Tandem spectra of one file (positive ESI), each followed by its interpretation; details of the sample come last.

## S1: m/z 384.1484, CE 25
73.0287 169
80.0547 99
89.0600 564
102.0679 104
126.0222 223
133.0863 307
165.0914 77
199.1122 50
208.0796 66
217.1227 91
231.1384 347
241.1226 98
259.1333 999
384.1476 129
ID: C18H26NO6S+; most likely C18H25NO6S as [M+H]+. No structure assigned. This scan alone may not settle the call. Estimated probability 0.79.
Peak assignments: 73.0287 C3H5O2+ | 89.0600 C4H9O2+ | 126.0222 C2H8NO3S+ | 133.0863 C6H13O3+ | 165.0914 C10H13O2+ | 199.1122 C14H15O+ | 208.0796 C11H14NOS+ | 217.1227 C14H17O2+ | 231.1384 C15H19O2+ | 241.1226 C16H17O2+ | 259.1333 C16H19O3+ | 384.1476 precursor

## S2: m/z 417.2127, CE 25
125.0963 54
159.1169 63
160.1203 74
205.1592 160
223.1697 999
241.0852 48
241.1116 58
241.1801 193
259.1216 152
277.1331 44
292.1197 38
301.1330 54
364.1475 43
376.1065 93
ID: Precursor loses C6H8O6 to 241.1801. Fragments with one fitting formula: 159.1169 C12H15+, 125.0963 C8H13O+. No formula scored well. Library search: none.

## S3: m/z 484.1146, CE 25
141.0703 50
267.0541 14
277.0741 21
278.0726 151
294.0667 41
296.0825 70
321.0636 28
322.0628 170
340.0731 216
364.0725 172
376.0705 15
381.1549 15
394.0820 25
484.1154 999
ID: Precursor loses C6H10O5 to 322.0628. Fragments with one fitting formula: 141.0703 C11H9+. Ranked ion formulas (unconfirmed): C26H18N3O7+ (80% of fragment height). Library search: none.

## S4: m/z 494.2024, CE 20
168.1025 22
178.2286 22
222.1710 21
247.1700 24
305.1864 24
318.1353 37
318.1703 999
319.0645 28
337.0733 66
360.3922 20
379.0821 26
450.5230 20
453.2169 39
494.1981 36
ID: Ion formula C24H32NO10+; adduct and structure open. This scan alone may not settle the call. Estimated probability 0.91.
Peak assignments: 318.1703 C18H24NO4+ | 494.1981 precursor

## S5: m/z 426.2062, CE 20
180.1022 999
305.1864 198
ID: Tentative composition C20H32N3O5S+. This scan alone may not settle the call. Estimated probability 0.83.
Peak assignments: 180.1022 C10H14NO2+ | 305.1864 C17H25N2O3+

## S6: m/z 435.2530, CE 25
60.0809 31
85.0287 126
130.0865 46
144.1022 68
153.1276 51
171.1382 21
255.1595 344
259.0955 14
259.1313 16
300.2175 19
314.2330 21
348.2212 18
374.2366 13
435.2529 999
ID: Fragments with one fitting formula: 171.1382 C10H19O2+, 153.1276 C10H17O+, 144.1022 C7H14NO2+, 130.0865 C6H12NO2+, 85.0287 C4H5O2+, 60.0809 C3H10N+. Often a marker: 85.0287 (the acylcarnitine marker); isomers are possible. Ranked ion formulas (unconfirmed): C20H39N2O6S+ (90% of fragment height). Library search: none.

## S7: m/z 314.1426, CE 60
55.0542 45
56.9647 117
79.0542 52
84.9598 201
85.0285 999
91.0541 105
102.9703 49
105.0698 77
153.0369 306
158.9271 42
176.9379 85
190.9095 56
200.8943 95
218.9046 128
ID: Tentative composition C15H24NO4S+. Estimated probability 0.80.
Peak assignments: 55.0542 C4H7+ | 79.0542 C6H7+ | 85.0285 C4H5O2+ | 91.0541 C7H7+ | 105.0698 C8H9+ | 153.0369 C8H9OS+

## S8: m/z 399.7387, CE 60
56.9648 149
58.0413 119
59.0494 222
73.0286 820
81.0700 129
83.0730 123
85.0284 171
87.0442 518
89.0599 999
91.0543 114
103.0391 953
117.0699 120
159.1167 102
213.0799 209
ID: Fragments with one fitting formula: 159.1167 C12H15+, 117.0699 C9H9+, 103.0391 C4H7O3+, 91.0543 C7H7+, 89.0599 C4H9O2+, 87.0442 C4H7O2+, 85.0284 C4H5O2+, 81.0700 C6H9+, 73.0286 C3H5O2+, 59.0494 C3H7O+. Often a marker: 89.0599 (polyethylene glycol unit); isomers are possible. No formula scored well. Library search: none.

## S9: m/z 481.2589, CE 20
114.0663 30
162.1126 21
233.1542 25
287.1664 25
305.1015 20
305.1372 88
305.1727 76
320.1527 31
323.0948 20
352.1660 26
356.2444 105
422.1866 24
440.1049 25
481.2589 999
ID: Ion formula C21H41N2O8S+; adduct and structure open. This scan alone may not settle the call.

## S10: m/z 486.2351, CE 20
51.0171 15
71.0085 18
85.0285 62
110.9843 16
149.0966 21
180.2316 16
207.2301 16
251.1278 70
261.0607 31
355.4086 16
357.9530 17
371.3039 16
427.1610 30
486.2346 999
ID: Tentative composition C23H36NO10+. This scan alone may not settle the call. Estimated probability 0.70.
Peak assignments: 85.0285 C4H5O2+ | 149.0966 C10H13O+ | 251.1278 C14H19O4+ | 261.0607 C10H13O8+ | 427.1610 C20H27O10+ | 486.2346 precursor

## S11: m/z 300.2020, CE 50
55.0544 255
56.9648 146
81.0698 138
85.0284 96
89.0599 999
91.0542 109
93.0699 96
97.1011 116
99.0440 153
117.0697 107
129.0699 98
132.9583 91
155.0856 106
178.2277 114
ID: Likely Hexaethylene glycol, OCCOCCOCCOCCOCCOCCO (C12H26O7, [M+NH4]+). Class: Organooxygen compounds. This scan alone may not settle the call. Estimated probability 0.83.
Possible structures for C12H26O7 [M+NH4]+ (probability): Hexaethylene glycol, OCCOCCOCCOCCOCCOCCO: 0.83 | not listed: 0.17
Peak assignments: 55.0544 C4H7+ | 81.0698 C6H9+ | 85.0284 C4H5O2+ | 89.0599 C4H9O2+ | 91.0542 C7H7+ | 93.0699 C7H9+ | 97.1011 C7H13+ | 99.0440 C5H7O2+ | 117.0697 C9H9+ | 129.0699 C10H9+

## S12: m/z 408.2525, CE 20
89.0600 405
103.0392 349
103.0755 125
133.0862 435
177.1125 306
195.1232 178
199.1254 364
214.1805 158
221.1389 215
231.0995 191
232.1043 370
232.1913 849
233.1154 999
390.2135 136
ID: Fragments with one fitting formula: 133.0862 C6H13O3+, 103.0755 C5H11O2+, 103.0392 C4H7O3+, 89.0600 C4H9O2+. Often a marker: 133.0862 (polyethylene glycol unit), 89.0600 (polyethylene glycol unit); isomers are possible. No formula scored well. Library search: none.

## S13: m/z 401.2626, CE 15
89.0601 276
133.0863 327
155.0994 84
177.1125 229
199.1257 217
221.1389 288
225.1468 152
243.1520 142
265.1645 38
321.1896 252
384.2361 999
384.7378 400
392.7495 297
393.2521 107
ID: Precursor loses NH3 to 384.2361. Fragments with one fitting formula: 133.0863 C6H13O3+, 89.0601 C4H9O2+. Often a marker: 133.0863 (polyethylene glycol unit), 89.0601 (polyethylene glycol unit); isomers are possible. No formula scored well. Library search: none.

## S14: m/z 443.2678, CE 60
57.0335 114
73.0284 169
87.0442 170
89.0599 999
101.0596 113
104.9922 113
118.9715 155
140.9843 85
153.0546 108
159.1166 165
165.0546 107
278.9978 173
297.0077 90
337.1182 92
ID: Fragments with one fitting formula: 153.0546 C8H9O3+, 101.0596 C5H9O2+, 89.0599 C4H9O2+, 87.0442 C4H7O2+, 73.0284 C3H5O2+, 57.0335 C3H5O+. Often a marker: 89.0599 (polyethylene glycol unit); isomers are possible. No formula scored well. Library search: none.

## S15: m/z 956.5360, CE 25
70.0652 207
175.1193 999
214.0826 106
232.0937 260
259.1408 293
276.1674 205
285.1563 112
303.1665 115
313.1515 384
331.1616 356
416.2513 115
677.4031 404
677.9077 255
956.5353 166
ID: Fragments with one fitting formula: 70.0652 C4H8N+. Often a marker: 70.0652 (proline immonium); isomers are possible. No formula scored well. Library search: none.

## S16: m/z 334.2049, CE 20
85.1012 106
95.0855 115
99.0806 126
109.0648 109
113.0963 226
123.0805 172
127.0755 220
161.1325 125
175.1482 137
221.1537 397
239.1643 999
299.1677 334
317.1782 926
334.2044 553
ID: Precursor loses NH3 to 317.1782, H2O + NH3 to 299.1677. Ranked ion formulas (unconfirmed): C16H32NO4S+ (97% of fragment height). Under C16H32NO4S+: fragments: 317.1782 C16H29O4S+, 299.1677 C16H27O3S+, 239.1643 C14H23O3+, 221.1537 C14H21O2+, 175.1482 C13H19+, 161.1325 C12H17+, 127.0755 C7H11O2+, 123.0805 C8H11O+, 113.0963 C7H13O+, 109.0648 C7H9O+, 99.0806 C6H11O+, 95.0855 C7H11+, 85.1012 C6H13+. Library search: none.

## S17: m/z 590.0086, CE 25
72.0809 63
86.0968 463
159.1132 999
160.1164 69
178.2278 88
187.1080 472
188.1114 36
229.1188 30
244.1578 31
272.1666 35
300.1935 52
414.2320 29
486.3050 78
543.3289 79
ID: Fragments with one fitting formula: 159.1132 C7H15N2O2+, 86.0968 C5H12N+, 72.0809 C4H10N+. Often a marker: 86.0968 (leucine or isoleucine immonium); isomers are possible. No formula scored well. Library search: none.

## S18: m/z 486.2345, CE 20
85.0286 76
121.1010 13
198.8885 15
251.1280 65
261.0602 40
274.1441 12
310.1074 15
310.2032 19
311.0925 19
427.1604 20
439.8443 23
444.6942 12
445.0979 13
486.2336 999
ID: Tentative composition C23H36NO10+. This scan alone may not settle the call. Estimated probability 0.70.
Peak assignments: 85.0286 C4H5O2+ | 121.1010 C9H13+ | 251.1280 C14H19O4+ | 261.0602 C10H13O8+ | 274.1441 C16H20NO3+ | 427.1604 C20H27O10+ | 486.2336 precursor

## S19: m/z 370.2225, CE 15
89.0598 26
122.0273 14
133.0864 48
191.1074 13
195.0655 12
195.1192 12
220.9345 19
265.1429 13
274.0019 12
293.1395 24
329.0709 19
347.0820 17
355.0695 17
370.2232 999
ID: Fragments with one fitting formula: 133.0864 C6H13O3+, 89.0598 C4H9O2+. Often a marker: 133.0864 (polyethylene glycol unit), 89.0598 (polyethylene glycol unit); isomers are possible. No formula scored well. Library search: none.

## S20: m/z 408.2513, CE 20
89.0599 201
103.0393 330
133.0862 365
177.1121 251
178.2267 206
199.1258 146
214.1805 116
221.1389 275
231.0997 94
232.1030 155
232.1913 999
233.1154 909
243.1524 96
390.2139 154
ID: Fragments with one fitting formula: 133.0862 C6H13O3+, 103.0393 C4H7O3+, 89.0599 C4H9O2+. Often a marker: 133.0862 (polyethylene glycol unit), 89.0599 (polyethylene glycol unit); isomers are possible. No formula scored well. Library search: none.

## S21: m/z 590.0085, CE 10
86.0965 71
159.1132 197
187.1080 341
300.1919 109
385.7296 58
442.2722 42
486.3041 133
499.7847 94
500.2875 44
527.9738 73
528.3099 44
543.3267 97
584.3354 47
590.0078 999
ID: Fragments with one fitting formula: 159.1132 C7H15N2O2+, 86.0965 C5H12N+. Often a marker: 86.0965 (leucine or isoleucine immonium); isomers are possible. No formula scored well. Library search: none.

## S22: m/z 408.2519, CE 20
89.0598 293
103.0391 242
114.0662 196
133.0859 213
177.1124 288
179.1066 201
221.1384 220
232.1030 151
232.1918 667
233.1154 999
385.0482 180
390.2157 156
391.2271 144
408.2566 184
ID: Fragments with one fitting formula: 133.0859 C6H13O3+, 114.0662 C4H8N3O+, 103.0391 C4H7O3+, 89.0598 C4H9O2+. Often a marker: 133.0859 (polyethylene glycol unit), 89.0598 (polyethylene glycol unit); isomers are possible. No formula scored well. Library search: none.

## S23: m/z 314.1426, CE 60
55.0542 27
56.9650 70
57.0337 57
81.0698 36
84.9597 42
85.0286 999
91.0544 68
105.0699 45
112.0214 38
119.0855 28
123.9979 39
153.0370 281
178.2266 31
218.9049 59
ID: Tentative composition C15H24NO4S+. Estimated probability 0.80.
Peak assignments: 57.0337 C3H5O+ | 85.0286 C4H5O2+ | 91.0544 C7H7+ | 105.0699 C8H9+ | 153.0370 C8H9OS+

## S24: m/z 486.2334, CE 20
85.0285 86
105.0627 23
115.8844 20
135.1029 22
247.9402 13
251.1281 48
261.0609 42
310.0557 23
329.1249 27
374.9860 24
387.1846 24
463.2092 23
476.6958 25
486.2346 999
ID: Tentative composition C23H36NO10+. This scan alone may not settle the call.

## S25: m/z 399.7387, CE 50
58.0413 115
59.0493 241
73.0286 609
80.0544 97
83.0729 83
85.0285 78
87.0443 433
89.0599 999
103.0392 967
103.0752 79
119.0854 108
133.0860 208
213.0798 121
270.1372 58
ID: Fragments with one fitting formula: 133.0860 C6H13O3+, 119.0854 C9H11+, 103.0752 C5H11O2+, 103.0392 C4H7O3+, 89.0599 C4H9O2+, 87.0443 C4H7O2+, 85.0285 C4H5O2+, 73.0286 C3H5O2+, 59.0493 C3H7O+. Often a marker: 133.0860 (polyethylene glycol unit), 89.0599 (polyethylene glycol unit); isomers are possible. No formula scored well. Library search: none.

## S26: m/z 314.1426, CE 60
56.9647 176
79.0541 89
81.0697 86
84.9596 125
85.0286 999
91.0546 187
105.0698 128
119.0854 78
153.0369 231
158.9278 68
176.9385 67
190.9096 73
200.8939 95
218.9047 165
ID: Tentative composition C15H24NO4S+. Estimated probability 0.80.
Peak assignments: 79.0541 C6H7+ | 81.0697 C6H9+ | 85.0286 C4H5O2+ | 91.0546 C7H7+ | 105.0698 C8H9+ | 119.0854 C9H11+ | 153.0369 C8H9OS+

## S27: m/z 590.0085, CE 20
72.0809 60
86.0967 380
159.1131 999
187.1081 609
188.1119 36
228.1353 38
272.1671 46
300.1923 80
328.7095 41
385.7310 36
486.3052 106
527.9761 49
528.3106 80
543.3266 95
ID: Fragments with one fitting formula: 159.1131 C7H15N2O2+, 86.0967 C5H12N+, 72.0809 C4H10N+. Often a marker: 86.0967 (leucine or isoleucine immonium); isomers are possible. No formula scored well. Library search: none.

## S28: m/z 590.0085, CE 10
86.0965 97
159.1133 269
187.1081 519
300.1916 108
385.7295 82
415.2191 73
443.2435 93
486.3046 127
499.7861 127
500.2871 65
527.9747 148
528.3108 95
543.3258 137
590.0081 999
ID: Fragments with one fitting formula: 159.1133 C7H15N2O2+, 86.0965 C5H12N+. Often a marker: 86.0965 (leucine or isoleucine immonium); isomers are possible. No formula scored well. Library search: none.

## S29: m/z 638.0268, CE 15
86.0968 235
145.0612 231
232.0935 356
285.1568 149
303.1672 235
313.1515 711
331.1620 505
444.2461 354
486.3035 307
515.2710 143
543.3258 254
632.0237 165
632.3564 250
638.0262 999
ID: Fragments with one fitting formula: 145.0612 C5H9N2O3+, 86.0968 C5H12N+. Often a marker: 86.0968 (leucine or isoleucine immonium); isomers are possible. No formula scored well. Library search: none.

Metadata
Source given for the study: Homo sapiens
Dataset: Recurrent unidentified spectra of human urine (consensus spectra)
